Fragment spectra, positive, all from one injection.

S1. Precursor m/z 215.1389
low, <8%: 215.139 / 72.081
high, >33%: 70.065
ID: Likely H-Pro-Val-OH, CC(C)C(NC(=O)C1CCCN1)C(=O)O or a close isomer (C10H18N2O3, [M+H]+). Class: Carboxylic acids and derivatives. Confidence 0.77. tR 15.0 min. CE 50.
Peak formulas, by exact mass: 70.065: C4H8N+; 215.139: C10H19N2O3+ precursor
Candidates for C10H18N2O3 [M+H]+, with the chance of each: H-Pro-Val-OH, CC(C)C(NC(=O)C1CCCN1)C(=O)O: 0.77; other: 0.23

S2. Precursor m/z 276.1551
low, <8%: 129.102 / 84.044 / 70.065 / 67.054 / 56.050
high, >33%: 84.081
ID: Tentatively lysylglutamic acid, NCCCCC(N)C(=O)NC(CCC(=O)O)C(=O)O or a related isomer (C11H21N3O5, [M+H]+). Class: Carboxylic acids and derivatives. Confidence 0.54. tR 15.0 min. CE 50.
Peak formulas, by exact mass: 56.050: C3H6N+; 84.081: C5H10N+; 129.102: C6H13N2O+
Candidates for C11H21N3O5 [M+H]+, with the chance of each: lysylglutamic acid, NCCCCC(N)C(=O)NC(CCC(=O)O)C(=O)O: 0.54; gamma-Glutamyllysine, NCCCCC(NC(=O)CCC(N)C(=O)O)C(=O)O: 0.03; other: 0.43

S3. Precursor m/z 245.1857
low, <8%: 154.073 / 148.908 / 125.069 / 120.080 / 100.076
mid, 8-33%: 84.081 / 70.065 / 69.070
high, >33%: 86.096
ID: Tentatively H-Leu-Ile-OH, CCC(C)C(NC(=O)C(N)CC(C)C)C(=O)O or a related isomer (C12H24N2O3, [M+H]+). Class: Carboxylic acids and derivatives. Confidence 0.57. tR 15.0 min. CE 50.
Peak formulas, by exact mass: 69.070: C5H9+; 70.065: C4H8N+; 84.081: C5H10N+; 86.096: C5H12N+; 100.076: C5H10NO+; 120.080: C8H10N+

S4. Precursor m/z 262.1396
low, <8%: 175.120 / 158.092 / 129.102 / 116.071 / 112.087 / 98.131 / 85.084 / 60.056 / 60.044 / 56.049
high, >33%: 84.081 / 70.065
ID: Tentatively Alpha-Aspartyl-lysine, NCCCCC(NC(=O)C(N)CC(=O)O)C(=O)O or a related isomer (C10H19N3O5, [M+H]+). Class: Carboxylic acids and derivatives. Confidence 0.69. tR 15.0 min. CE 50.
Peak formulas, by exact mass: 56.049: C3H6N+; 70.065: C4H8N+; 84.081: C5H10N+; 112.087: C5H10N3+; 116.071: C5H10NO2+

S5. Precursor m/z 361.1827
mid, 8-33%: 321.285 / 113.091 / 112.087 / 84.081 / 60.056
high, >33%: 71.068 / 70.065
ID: Likely formula C13H24N6O6 ([M+H]+, ion C13H25N6O6+). This scan alone may not settle the call. Confidence 0.92. tR 15.0 min. CE 50.
Peak formulas, by exact mass: 70.065: C4H8N+; 84.081: C5H10N+; 112.087: C5H10N3+

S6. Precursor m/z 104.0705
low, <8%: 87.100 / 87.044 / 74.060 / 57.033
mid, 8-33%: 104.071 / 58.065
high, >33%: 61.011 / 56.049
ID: Likely formula C4H9NO2 ([M+H]+, ion C4H10NO2+). Confidence 0.86. tR 15.0 min. CE 50.
Peak formulas, by exact mass: 56.049: C3H6N+ (CH4O2 lost); 57.033: C3H5O+ (CH5NO lost); 58.065: C3H8N+ (CH2O2 lost); 87.044: C4H7O2+ (NH3 lost); 104.071: C4H10NO2+ precursor
Candidates for C4H9NO2 [M+H]+, with the chance of each: (3-aminooxetan-3-yl)methanol, NC1(CO)COC1: 0.11; other: 0.89

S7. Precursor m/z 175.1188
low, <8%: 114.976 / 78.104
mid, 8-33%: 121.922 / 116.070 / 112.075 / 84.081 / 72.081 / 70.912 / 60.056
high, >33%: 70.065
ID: [M+H]+ of C6H14N4O2, probably Arginine, NC(N)=NCCCC(N)C(=O)O. Class: Carboxylic acids and derivatives. Confidence 0.74. tR 15.0 min. CE 50.
Peak formulas, by exact mass: 70.065: C4H8N+; 72.081: C4H10N+; 84.081: C5H10N+ (CH5N3O2 lost); 116.070: C5H10NO2+ (*CCCC(N)C(=O)O)
Candidates for C6H14N4O2 [M+H]+, with the chance of each: Arginine, NC(N)=NCCCC(N)C(=O)O: 0.74; other: 0.26

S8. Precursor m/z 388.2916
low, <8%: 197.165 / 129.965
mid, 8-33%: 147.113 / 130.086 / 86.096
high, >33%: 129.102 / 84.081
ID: Likely formula C18H37N5O4 ([M+H]+, ion C18H38N5O4+). Confidence 0.99. tR 15.0 min. CE 50.
Peak formulas, by exact mass: 84.081: C5H10N+; 86.096: C5H12N+; 129.102: C6H13N2O+; 130.086: C6H12NO2+; 147.113: C6H15N2O2+; 197.165: C11H21N2O+
Candidates for C18H37N5O4 [M+H]+, with the chance of each: lysylleucyllysine, CC(C)CC(NC(=O)C(N)CCCCN)C(=O)NC(CCCCN)C(=O)O: 0.13; leucyllysyllysine, CC(C)CC(N)C(=O)NC(CCCCN)C(=O)NC(CCCCN)C(=O)O: 0.04; lysylisoleucyllysine, CCC(C)C(NC(=O)C(N)CCCCN)C(=O)NC(CCCCN)C(=O)O: 0.04; other: 0.79

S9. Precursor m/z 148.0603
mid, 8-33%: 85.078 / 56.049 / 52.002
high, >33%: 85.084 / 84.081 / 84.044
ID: Composition C5H10NO4+; not identified further. Possibly formed in the source. The spectrum may be mixed. tR 15.0 min. CE 50.

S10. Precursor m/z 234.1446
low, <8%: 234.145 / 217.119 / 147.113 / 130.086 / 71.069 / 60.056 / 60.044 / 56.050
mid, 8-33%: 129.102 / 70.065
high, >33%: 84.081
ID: Likely Seryl-lysine, NCCCCC(NC(=O)C(N)CO)C(=O)O or a close isomer (C9H19N3O4, [M+H]+). Class: Carboxylic acids and derivatives. Confidence 0.76. tR 15.0 min. CE 50.
Peak formulas, by exact mass: 60.044: C2H6NO+; 70.065: C4H8N+; 84.081: C5H10N+; 129.102: C6H13N2O+; 130.086: C6H12NO2+; 234.145: C9H20N3O4+ precursor
Candidates for C9H19N3O4 [M+H]+, with the chance of each: Seryl-lysine, NCCCCC(NC(=O)C(N)CO)C(=O)O: 0.76; other: 0.24

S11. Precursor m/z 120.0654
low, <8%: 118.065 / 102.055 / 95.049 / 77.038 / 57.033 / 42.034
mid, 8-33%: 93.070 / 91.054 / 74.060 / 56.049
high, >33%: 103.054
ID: Composition C4H10NO3+; not identified further. tR 15.0 min. CE 50.

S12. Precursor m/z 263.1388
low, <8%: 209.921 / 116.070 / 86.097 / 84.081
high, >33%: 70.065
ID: Likely formula C14H18N2O3 ([M+H]+, ion C14H19N2O3+). Confidence 0.88. tR 15.0 min. CE 50.
Peak formulas, by exact mass: 70.065: C4H8N+; 84.081: C5H10N+; 86.097: C5H12N+

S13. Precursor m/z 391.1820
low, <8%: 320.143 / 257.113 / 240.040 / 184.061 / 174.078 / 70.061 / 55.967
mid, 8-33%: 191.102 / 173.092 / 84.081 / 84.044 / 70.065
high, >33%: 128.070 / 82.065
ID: Tentatively alanyl-gamma-glutamyl-meso-diaminopimelic acid, CC(N)C(=O)NC(CCC(=O)NC(CCCC(N)C(=O)O)C(=O)O)C(=O)O or a related isomer (C15H26N4O8, [M+H]+). Confidence 0.61. tR 15.0 min. CE 50.
Peak formulas, by exact mass: 70.065: C4H8N+; 82.065: C5H8N+; 84.044: C4H6NO+; 84.081: C5H10N+; 128.070: C6H10NO2+; 173.092: C7H13N2O3+; 184.061: C8H10NO4+; 191.102: C7H15N2O4+; 257.113: C11H17N2O5+
Candidates for C15H26N4O8 [M+H]+, with the chance of each: alanyl-gamma-glutamyl-meso-diaminopimelic acid, CC(N)C(=O)NC(CCC(=O)NC(CCCC(N)C(=O)O)C(=O)O)C(=O)O: 0.61; other: 0.39

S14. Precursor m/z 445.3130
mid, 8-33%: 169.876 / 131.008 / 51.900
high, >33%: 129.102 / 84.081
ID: Likely formula C20H40N6O5 ([M+H]+, ion C20H41N6O5+). Class: Polypeptides. This scan alone may not settle the call. Confidence 0.93. tR 15.0 min. CE 50.
Peak formulas, by exact mass: 84.081: C5H10N+; 129.102: C6H13N2O+

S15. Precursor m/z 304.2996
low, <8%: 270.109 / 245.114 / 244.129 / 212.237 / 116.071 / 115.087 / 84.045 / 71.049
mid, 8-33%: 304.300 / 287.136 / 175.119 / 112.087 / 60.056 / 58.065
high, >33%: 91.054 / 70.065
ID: Tentatively Benzododecinium, CCCCCCCCCCCC[N+](C)(C)Cc1ccccc1 or a related isomer (C21H38N, [M]+). Confidence 0.67. The spectrum may be mixed. tR 15.0 min. CE 50.
Peak formulas, by exact mass: 58.065: C3H8N+; 70.065: C4H8N+; 91.054: C7H7+; 212.237: C14H30N+ (C7H8 lost); 304.300: C21H38N+ precursor
Candidates for C21H38N [M]+, with the chance of each: Benzododecinium, CCCCCCCCCCCC[N+](C)(C)Cc1ccccc1: 0.67; other: 0.33

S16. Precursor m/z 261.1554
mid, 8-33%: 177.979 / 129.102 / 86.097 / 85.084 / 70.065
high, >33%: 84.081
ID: By mass alone: 129.102 C6H13N2O+, 84.081 C5H10N+, 70.065 C4H8N+. Often a marker: 84.081 (lysine or pipecolate immonium); isomers are possible. The spectrum may be mixed. tR 15.1 min. CE 50.

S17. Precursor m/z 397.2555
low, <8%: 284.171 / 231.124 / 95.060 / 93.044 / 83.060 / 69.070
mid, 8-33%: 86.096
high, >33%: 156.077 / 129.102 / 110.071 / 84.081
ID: Tentatively CC(C)CC(NC(=O)C(Cc1cnc[nH]1)NC(=O)C(N)CCCCN)C(=O)O or a related isomer (C18H32N6O4, [M+H]+). Class: Polypeptides. Confidence 0.53. tR 15.1 min. CE 50.
Peak formulas, by exact mass: 83.060: C4H7N2+; 84.081: C5H10N+; 86.096: C5H12N+; 95.060: C5H7N2+; 110.071: C5H8N3+; 129.102: C6H13N2O+; 156.077: C6H10N3O2+; 284.171: C12H22N5O3+

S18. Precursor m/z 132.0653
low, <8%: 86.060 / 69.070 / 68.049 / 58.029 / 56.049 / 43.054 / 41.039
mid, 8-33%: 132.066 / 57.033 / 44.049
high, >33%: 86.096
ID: Composition C5H10NO3+; not identified further. Much of the strong signal is not assigned to this ion. The spectrum may be mixed. tR 15.1 min. CE 50.

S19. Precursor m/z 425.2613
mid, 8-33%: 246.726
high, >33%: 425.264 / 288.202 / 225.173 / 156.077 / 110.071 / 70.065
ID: Tentatively CCC(C)C(NC(=O)C(N)CCCN=C(N)N)C(=O)NC(Cc1cnc[nH]1)C(=O)O or a related isomer (C18H32N8O4, [M+H]+). Class: Polypeptides. Confidence 0.52. tR 15.1 min. CE 50.
Peak formulas, by exact mass: 70.065: C4H8N+; 110.071: C5H8N3+; 156.077: C6H10N3O2+; 425.264: C18H33N8O4+ precursor

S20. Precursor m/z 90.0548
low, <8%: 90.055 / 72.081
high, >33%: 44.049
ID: Likely formula C3H7NO2 ([M+H]+, ion C3H8NO2+). Confidence 0.76. tR 15.1 min. CE 50.
Peak formulas, by exact mass: 44.049: C2H6N+ (CH2O2 lost); 90.055: C3H8NO2+ precursor
Candidates for C3H7NO2 [M+H]+, with the chance of each: Alanine, CC(N)C(=O)O: 0.34; beta-Alanine, NCCC(=O)O: 0.03; Sarcosine, CNCC(=O)O: 0.03; other: 0.60

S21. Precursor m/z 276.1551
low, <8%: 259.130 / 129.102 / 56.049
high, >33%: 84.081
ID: Tentatively lysylglutamic acid, NCCCCC(N)C(=O)NC(CCC(=O)O)C(=O)O or a related isomer (C11H21N3O5, [M+H]+). Class: Carboxylic acids and derivatives. Confidence 0.54. tR 15.1 min. CE 50.
Peak formulas, by exact mass: 84.081: C5H10N+; 129.102: C6H13N2O+
Candidates for C11H21N3O5 [M+H]+, with the chance of each: lysylglutamic acid, NCCCCC(N)C(=O)NC(CCC(=O)O)C(=O)O: 0.54; gamma-Glutamyllysine, NCCCCC(NC(=O)CCC(N)C(=O)O)C(=O)O: 0.03; other: 0.43

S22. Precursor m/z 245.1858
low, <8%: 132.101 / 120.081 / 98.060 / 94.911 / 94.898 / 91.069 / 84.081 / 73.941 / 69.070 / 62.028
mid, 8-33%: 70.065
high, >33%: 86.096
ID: Tentatively H-Leu-Ile-OH, CCC(C)C(NC(=O)C(N)CC(C)C)C(=O)O or a related isomer (C12H24N2O3, [M+H]+). Class: Carboxylic acids and derivatives. Confidence 0.56. tR 15.1 min. CE 50.
Peak formulas, by exact mass: 69.070: C5H9+; 70.065: C4H8N+; 84.081: C5H10N+; 86.096: C5H12N+

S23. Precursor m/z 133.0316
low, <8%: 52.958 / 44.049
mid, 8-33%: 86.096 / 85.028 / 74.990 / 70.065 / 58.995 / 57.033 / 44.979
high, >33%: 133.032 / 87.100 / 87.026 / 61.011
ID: Precursor loses CH2O2 to 87.026. By mass alone: 85.028 C4H5O2+, 57.033 C3H5O+. The spectrum may be mixed. tR 15.1 min. CE 50.

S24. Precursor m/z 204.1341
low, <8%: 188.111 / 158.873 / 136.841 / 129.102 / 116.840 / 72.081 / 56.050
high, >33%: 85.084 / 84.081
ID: Likely formula C8H17N3O3 ([M+H]+, ion C8H18N3O3+). Much of the strong signal is not assigned to this ion. tR 15.1 min. CE 50.

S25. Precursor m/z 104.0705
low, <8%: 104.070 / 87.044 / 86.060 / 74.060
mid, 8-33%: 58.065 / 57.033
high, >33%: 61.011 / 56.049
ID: Likely formula C4H9NO2 ([M+H]+, ion C4H10NO2+). Confidence 0.86. tR 15.1 min. CE 50.
Peak formulas, by exact mass: 56.049: C3H6N+ (CH4O2 lost); 57.033: C3H5O+ (CH5NO lost); 58.065: C3H8N+ (CH2O2 lost); 74.060: C3H8NO+ (CH2O lost); 87.044: C4H7O2+ (NH3 lost); 104.070: C4H10NO2+ precursor
Candidates for C4H9NO2 [M+H]+, with the chance of each: (3-aminooxetan-3-yl)methanol, NC1(CO)COC1: 0.11; other: 0.89

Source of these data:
Species: Escherichia coli
Mass spectrometer: Thermo Orbitrap Exploris 240
Sample metadata: time: 2 h; strain: clinical isolate; material: culture supernatant; dose: 4x MIC
Title: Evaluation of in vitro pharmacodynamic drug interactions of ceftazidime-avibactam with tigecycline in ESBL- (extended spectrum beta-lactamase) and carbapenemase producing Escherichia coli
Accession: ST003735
